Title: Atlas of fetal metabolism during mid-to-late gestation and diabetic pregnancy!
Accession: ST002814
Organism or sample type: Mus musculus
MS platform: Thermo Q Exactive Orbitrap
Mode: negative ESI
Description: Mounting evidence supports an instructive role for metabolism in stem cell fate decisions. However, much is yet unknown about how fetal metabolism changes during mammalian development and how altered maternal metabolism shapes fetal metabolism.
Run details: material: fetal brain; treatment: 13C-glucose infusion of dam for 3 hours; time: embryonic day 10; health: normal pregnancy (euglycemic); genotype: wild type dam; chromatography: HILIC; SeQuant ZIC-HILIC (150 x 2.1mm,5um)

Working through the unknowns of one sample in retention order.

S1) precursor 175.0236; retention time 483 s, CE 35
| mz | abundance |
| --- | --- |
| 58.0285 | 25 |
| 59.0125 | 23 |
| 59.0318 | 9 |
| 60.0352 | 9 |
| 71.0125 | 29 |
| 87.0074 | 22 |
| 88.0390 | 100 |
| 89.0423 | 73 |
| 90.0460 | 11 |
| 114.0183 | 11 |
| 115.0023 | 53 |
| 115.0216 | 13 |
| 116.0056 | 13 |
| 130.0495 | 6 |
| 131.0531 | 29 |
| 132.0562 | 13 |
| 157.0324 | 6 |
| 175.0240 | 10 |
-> Tentative composition C6H7O6-. Much of the strong signal is not assigned to this ion. The spectrum may be mixed.

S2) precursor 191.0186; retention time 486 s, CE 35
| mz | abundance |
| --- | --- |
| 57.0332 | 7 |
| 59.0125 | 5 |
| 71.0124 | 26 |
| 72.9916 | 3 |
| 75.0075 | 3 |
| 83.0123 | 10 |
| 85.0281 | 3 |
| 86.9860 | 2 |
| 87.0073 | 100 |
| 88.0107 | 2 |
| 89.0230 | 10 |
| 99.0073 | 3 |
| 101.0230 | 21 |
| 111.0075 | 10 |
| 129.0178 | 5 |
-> Ion formula C6H7O7-; adduct and structure open.

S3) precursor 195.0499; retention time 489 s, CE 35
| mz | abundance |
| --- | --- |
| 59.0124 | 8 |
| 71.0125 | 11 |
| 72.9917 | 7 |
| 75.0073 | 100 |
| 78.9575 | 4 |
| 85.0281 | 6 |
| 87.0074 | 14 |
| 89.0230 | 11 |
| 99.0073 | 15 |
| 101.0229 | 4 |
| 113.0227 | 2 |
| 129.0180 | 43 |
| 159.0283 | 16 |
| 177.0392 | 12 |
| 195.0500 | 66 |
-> Ion formula C6H11O7-; adduct and structure open. A better scan would help confirm this.

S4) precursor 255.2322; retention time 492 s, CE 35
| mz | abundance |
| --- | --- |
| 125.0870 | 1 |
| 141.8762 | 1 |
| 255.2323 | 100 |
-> Tentative composition C16H31O2-. A better scan would help confirm this.

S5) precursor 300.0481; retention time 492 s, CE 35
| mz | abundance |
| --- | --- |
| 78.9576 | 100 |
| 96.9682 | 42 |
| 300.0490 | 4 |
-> Ion formula C8H15NO9P-; adduct and structure open. A better scan would help confirm this.

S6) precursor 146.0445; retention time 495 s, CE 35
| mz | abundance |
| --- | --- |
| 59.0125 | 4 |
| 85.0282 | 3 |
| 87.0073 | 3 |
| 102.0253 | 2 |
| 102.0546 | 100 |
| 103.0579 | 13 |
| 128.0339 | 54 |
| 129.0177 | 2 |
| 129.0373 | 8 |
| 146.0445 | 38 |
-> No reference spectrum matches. Formula: undetermined. Losses from the precursor: H2O to 128.0339, CO2 to 102.0546.

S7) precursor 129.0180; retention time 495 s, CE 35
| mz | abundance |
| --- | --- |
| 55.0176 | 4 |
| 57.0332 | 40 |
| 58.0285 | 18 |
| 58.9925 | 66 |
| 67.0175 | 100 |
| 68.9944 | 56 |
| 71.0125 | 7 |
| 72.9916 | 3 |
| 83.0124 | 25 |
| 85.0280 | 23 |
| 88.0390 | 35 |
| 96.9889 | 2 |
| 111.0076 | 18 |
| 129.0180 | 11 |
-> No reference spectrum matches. Formula: undetermined. Losses from the precursor: H2O to 111.0076, CO2 to 85.0280, CH2O2 to 83.0124.

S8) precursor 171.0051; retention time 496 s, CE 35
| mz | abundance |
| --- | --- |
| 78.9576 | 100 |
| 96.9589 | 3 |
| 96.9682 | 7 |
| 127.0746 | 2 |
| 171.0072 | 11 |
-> Ion C3H8O6P-, likely [M-H]- of C3H9O6P; structure open.

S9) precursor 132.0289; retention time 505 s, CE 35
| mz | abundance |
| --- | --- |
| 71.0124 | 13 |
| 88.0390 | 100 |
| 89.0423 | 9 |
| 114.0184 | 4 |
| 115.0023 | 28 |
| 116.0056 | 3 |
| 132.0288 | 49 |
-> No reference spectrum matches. Formula: undetermined. Losses from the precursor: NH3 to 115.0023, CO2 to 88.0390.

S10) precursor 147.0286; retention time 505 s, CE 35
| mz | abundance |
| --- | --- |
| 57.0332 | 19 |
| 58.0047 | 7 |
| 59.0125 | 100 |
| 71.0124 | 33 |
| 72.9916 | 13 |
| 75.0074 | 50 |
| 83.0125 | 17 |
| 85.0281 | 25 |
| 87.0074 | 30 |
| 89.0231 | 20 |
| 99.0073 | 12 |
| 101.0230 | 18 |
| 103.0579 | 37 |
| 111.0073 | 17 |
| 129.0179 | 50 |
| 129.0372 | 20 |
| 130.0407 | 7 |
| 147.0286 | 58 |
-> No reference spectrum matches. Formula: undetermined. Losses from the precursor: H2O to 129.0179, 2 H2O to 111.0073, CH2O2 to 101.0230, C2H4O2 to 87.0074.

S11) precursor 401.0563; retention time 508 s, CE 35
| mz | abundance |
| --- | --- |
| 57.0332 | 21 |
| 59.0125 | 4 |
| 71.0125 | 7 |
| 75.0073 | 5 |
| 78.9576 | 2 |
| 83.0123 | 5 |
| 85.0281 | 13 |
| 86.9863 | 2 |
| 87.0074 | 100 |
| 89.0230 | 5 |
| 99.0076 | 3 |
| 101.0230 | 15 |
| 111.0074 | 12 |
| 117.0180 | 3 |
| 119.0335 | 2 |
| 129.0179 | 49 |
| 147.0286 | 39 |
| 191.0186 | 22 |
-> Ion formula C12H17O15-; adduct and structure open. This ion alone may not settle the call.

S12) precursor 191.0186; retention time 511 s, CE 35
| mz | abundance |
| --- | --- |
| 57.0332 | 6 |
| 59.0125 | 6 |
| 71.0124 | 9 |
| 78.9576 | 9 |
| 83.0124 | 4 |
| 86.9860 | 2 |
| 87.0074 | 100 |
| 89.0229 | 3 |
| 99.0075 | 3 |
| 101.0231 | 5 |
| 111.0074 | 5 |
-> Ion C6H7O7-, likely [M-H]- of C6H8O7; structure open.

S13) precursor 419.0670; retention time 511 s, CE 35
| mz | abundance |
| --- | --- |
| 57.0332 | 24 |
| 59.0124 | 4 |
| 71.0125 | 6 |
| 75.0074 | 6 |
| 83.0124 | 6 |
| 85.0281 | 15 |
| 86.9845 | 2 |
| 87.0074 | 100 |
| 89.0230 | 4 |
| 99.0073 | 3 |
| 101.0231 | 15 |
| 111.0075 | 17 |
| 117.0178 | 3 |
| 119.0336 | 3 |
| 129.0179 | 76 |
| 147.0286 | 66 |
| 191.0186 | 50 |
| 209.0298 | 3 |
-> Tentative composition C12H19O16-. This ion alone may not settle the call.

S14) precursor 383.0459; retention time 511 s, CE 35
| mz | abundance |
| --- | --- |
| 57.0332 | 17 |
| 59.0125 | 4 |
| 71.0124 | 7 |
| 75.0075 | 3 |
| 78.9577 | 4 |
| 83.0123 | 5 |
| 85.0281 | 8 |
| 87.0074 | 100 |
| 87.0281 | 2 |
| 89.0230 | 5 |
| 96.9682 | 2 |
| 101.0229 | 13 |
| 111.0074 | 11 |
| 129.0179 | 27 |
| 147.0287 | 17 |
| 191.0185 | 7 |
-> Tentative composition C12H15O14-. This spectrum alone may not be enough to confirm it.

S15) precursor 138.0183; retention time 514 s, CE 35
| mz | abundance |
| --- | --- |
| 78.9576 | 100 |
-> Reads as inorganic or metal-containing ion. A better scan would help confirm this. Estimated probability 0.76.

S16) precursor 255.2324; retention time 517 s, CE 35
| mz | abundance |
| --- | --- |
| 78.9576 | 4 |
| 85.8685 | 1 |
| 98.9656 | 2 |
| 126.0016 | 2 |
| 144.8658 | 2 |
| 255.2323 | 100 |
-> Tentative composition C16H31O2-.

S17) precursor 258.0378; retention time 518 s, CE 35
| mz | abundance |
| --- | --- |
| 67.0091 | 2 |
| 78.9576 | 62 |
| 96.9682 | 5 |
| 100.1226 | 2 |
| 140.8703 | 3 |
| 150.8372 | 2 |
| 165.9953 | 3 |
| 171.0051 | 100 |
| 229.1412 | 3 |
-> Tentative composition C6H13NO8P-. A better scan would help confirm this.

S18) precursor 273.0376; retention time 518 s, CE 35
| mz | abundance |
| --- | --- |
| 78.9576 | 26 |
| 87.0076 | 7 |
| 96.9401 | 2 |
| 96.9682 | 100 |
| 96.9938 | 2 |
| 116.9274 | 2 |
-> Ion C7H14O9P-, likely [M-H]- of C7H15O9P; structure open.

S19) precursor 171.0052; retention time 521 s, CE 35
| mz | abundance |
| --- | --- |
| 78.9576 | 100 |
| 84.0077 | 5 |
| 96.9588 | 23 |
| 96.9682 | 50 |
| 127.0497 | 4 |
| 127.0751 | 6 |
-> Ion formula C3H8O6P-; adduct and structure open. The spectrum may be mixed.

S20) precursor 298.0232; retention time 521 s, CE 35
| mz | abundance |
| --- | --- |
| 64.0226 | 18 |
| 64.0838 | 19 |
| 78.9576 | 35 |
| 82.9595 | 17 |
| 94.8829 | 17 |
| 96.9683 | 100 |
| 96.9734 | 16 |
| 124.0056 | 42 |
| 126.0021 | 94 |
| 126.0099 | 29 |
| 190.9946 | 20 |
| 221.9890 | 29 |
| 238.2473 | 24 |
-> Reads as inorganic or metal-containing ion. A better scan would help confirm this. Estimated probability 0.78.

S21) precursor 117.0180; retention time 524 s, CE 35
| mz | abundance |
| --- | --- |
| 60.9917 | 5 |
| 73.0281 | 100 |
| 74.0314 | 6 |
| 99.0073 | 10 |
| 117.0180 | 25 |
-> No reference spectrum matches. Formula: undetermined. Losses from the precursor: H2O to 99.0073, CO2 to 73.0281.

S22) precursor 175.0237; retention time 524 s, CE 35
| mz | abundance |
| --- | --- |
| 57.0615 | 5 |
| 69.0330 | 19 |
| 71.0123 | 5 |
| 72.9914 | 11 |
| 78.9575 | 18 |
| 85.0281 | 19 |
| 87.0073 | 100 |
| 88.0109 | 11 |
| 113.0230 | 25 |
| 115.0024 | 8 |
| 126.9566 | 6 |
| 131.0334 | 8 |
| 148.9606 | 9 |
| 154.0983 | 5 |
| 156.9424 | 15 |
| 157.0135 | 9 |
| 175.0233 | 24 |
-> Tentative composition C6H7O6-. This ion alone may not settle the call.

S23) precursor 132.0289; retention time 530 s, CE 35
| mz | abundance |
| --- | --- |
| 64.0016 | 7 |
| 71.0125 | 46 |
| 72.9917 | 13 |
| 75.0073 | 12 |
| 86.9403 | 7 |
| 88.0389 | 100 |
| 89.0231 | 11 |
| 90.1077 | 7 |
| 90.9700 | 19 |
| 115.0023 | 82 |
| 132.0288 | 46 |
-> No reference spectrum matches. Formula: undetermined. Losses from the precursor: NH3 to 115.0023, HNCO to 89.0231, CO2 to 88.0389.

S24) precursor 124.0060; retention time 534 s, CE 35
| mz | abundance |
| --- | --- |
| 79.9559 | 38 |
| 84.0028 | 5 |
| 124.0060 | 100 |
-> Reads as inorganic or metal-containing ion. A better scan would help confirm this. Estimated probability 0.78.

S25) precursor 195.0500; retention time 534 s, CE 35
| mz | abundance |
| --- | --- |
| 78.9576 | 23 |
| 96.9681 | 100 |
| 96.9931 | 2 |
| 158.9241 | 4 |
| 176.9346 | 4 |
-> Tentative composition C6H11O7-. Much of the strong signal is not assigned to this ion. The spectrum may be mixed.
